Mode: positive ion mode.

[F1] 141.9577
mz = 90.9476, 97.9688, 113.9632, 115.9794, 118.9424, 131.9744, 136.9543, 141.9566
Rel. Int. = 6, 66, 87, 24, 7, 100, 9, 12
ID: Likely inorganic or metal-containing ion. Estimated probability 0.80. RT 5.5 min.

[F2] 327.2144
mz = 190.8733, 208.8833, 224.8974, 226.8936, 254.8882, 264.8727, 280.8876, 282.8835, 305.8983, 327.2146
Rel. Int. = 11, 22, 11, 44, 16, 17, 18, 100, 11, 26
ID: The ion is C16H32NaO5+. This ion alone may not settle the call. Some main peaks are unassigned, so the spectrum may be mixed. RT 5.6 min.

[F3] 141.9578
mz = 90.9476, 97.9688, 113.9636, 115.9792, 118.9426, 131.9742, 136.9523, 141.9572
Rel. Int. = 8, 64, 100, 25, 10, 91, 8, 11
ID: Likely inorganic or metal-containing ion. Estimated probability 0.80. RT 5.5 min.

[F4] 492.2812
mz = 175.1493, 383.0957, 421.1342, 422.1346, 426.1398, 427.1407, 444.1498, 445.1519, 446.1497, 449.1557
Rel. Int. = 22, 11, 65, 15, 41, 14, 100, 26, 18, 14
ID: Ion formula probably C23H42NO10+. This scan alone may not settle the call. Some main peaks are unassigned, so the spectrum may be mixed. RT 5.4 min.

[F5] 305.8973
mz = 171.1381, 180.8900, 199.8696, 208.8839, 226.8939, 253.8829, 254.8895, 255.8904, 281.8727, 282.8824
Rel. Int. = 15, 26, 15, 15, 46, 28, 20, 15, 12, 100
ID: No formula scored well. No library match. RT 5.5 min.

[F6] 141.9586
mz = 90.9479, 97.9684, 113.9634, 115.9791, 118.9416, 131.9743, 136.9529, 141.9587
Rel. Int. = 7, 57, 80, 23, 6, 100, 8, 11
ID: Likely inorganic or metal-containing ion. Estimated probability 0.80. RT 5.5 min.

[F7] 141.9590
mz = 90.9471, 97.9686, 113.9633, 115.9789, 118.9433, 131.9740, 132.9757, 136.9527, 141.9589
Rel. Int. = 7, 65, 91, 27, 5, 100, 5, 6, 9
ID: Likely inorganic or metal-containing ion. Estimated probability 0.80. RT 5.6 min.

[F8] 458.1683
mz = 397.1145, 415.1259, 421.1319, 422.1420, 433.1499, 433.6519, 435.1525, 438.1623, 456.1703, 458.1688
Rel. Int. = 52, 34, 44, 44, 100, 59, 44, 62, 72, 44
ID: Neutral losses: HF to 438.1623. No formula scored well. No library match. RT 5.5 min.

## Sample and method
Source: Homo sapiens
Acquired on: maXis
Study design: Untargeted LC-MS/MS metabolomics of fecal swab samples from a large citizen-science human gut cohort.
Material: feces
Extract: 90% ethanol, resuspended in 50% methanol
Dataset: AmericanGut3K dataset
Accession: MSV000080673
